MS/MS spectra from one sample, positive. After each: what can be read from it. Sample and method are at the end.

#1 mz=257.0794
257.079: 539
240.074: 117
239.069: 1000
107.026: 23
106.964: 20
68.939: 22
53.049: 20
[M+H]+ of C15H12O4; best candidate, uncertain: Hydrangenol, O=C1OC(c2ccc(O)cc2)Cc2cccc(O)c21. Observed at 714 s.
Peaks:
- 239.069 C15H11O3+ (H2O lost)
- 257.079 C15H13O4+ (precursor)
Ranked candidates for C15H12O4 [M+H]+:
- Hydrangenol, O=C1OC(c2ccc(O)cc2)Cc2cccc(O)c21: 0.61
- something else: 0.39

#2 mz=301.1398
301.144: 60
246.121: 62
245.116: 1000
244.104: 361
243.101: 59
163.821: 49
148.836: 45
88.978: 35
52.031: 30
Best ion formula, uncertain: C16H22NaO4+. Observed at 725 s.
Peaks:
- 245.116 C15H17O3+ (CH5NaO lost)
- 301.144 C16H22NaO4+ (precursor)
Ranked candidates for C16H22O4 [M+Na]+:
- CCCOCc1cc(C(=O)CC)ccc1OCC1CO1: 0.12
- something else: 0.88

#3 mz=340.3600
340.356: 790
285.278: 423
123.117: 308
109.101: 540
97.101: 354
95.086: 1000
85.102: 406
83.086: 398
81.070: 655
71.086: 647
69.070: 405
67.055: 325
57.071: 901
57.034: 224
Small ions: 123.117 C9H15+, 109.101 C8H13+, 97.101 C7H13+, 95.086 C7H11+, 85.102 C6H13+, 83.086 C6H11+, 81.070 C6H9+, 71.086 C5H11+, 69.070 C5H9+, 67.055 C5H7+, 57.071 C4H9+, 57.034 C3H5O+. Observed at 743 s.

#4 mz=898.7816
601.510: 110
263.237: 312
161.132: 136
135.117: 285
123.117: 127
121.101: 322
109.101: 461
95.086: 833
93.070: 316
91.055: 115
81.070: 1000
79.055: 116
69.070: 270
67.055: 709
Ion C57H104NO6+, likely [M+NH4]+ of C57H100O6; structure open. Observed at 825 s.
Peaks:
- 67.055 C5H7+
- 69.070 C5H9+
- 79.055 C6H7+
- 81.070 C6H9+
- 91.055 C7H7+
- 93.070 C7H9+
- 95.086 C7H11+
- 109.101 C8H13+
- 121.101 C9H13+
- 123.117 C9H15+
- 135.117 C10H15+
- 161.132 C12H17+
- 263.237 C18H31O+

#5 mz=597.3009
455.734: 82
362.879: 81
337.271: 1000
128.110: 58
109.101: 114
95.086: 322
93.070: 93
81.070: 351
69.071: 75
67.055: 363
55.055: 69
Ion formula C27H50O12P+; adduct and structure open. Class: Glycerophospholipids. Observed at 844 s.
Peaks:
- 55.055 C4H7+
- 67.055 C5H7+
- 69.071 C5H9+
- 81.070 C6H9+
- 93.070 C7H9+
- 95.086 C7H11+
- 109.101 C8H13+

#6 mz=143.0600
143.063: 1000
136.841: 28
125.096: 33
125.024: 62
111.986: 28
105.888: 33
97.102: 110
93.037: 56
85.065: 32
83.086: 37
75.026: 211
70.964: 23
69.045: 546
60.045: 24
Small ions: 85.065 C5H9O+, 69.045 C3H5N2+. Observed at 846 s.

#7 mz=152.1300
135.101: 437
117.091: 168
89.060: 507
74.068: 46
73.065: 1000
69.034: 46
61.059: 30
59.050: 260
Unknown. Observed at 847 s.

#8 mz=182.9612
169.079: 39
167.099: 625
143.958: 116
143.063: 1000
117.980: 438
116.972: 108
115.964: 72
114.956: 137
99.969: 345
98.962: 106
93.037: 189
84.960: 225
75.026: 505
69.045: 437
Likely inorganic or metal-containing ion. This scan alone may not settle the call. Observed at 851 s.

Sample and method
Listed for the study as a whole: Bacteria, Fungi
MS platform: Q Exactive Plus
This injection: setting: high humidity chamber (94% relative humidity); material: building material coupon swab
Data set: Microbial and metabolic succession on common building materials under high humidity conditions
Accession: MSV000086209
